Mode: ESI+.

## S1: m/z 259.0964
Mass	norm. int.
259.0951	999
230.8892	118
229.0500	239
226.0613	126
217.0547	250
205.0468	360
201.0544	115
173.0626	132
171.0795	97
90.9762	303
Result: Composition C15H15O4+; not identified further. Eluted at 12.6 min.

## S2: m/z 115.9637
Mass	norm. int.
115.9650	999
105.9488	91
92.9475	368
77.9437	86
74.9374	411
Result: Reads as inorganic or metal-containing ion. This scan alone may not settle the call. Estimated probability 0.78. Eluted at 12.8 min.

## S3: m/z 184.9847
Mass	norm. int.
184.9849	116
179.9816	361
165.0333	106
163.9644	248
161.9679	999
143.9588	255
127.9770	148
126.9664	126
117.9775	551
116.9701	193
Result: Reads as inorganic or metal-containing ion. Estimated probability 0.80. Eluted at 12.8 min.

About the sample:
Source: Citrus sinensis
Instrument: maXis 4G
Preparation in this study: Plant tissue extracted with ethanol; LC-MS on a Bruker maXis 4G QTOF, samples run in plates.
Health: Survivor
Material: Leaf
Strain: Parson Brown
Hlb disease rating: 1.5
Genotype: rootstock: Sour Orange
Project: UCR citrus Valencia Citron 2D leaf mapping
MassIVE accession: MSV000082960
